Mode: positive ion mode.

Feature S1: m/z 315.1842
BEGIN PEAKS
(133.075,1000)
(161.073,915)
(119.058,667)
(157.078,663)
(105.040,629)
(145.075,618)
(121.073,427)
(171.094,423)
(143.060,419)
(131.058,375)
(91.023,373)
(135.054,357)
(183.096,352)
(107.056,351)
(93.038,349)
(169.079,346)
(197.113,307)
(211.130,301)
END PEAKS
Low-mass fragments fit 143.060 C9H7N2+. tR 108 s.

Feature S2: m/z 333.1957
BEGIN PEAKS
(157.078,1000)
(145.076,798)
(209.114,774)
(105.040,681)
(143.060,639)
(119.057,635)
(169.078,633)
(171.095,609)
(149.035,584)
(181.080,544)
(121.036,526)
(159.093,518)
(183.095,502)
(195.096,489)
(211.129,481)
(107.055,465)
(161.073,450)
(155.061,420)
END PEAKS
Low-mass fragments fit 155.061 C10H7N2+, 143.060 C9H7N2+. tR 108 s.

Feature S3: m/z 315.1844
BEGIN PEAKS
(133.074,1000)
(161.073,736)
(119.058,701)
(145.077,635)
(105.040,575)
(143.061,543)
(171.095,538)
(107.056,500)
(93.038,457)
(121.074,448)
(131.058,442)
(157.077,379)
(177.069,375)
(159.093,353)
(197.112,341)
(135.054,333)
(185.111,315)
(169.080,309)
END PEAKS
Low-mass fragments fit 143.061 C9H7N2+. tR 110 s.

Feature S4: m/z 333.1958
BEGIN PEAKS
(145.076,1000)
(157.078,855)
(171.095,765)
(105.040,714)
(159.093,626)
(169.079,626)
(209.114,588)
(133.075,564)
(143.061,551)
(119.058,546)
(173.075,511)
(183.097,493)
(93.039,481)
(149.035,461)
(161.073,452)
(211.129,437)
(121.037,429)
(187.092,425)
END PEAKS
Low-mass fragments fit 143.061 C9H7N2+. tR 110 s.

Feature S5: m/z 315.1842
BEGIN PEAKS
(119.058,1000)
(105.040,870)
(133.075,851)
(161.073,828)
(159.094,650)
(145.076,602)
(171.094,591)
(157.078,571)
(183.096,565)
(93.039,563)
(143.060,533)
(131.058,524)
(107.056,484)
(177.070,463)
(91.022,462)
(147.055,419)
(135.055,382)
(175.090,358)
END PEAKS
Not annotated. tR 111 s.

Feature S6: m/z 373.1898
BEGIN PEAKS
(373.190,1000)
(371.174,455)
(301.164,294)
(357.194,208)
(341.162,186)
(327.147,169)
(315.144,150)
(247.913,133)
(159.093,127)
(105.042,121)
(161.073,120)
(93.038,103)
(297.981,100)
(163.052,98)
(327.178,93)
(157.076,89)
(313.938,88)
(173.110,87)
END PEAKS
Neutral losses: CH4O to 341.162, C2H6O to 327.147. tR 112 s.

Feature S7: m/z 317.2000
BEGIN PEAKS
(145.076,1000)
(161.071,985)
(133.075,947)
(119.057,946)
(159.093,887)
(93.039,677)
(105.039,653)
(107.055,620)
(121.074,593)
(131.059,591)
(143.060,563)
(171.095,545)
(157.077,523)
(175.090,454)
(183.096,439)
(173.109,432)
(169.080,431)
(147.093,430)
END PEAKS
No confident match or formula. tR 113 s.

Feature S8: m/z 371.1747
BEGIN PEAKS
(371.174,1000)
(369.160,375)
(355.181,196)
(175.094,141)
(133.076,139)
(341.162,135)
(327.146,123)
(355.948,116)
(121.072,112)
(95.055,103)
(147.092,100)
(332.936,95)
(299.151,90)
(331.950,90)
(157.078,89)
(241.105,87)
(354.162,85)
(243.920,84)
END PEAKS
Neutral losses: CH2O to 341.162. Low-mass fragments fit 133.076 C8H9N2+. tR 114 s.

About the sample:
Organism or sample type: Sarcophyton glaucum
Mass spectrometer: maXis
Study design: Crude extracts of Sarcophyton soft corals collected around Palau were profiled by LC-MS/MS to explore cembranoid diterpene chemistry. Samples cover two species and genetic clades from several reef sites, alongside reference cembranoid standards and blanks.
Method: C18 reverse phase, ESI positive, maXis
Setting: KB Channel
Material: soft coral crude extract
Latitude and longitude as deposited: 7.31 N, 134.52 E
Strain: S. glaucum clade D
Extract: dichloromethane-methanol (1:1)
Study: Sarcophyton coral samples from Palau
Tags: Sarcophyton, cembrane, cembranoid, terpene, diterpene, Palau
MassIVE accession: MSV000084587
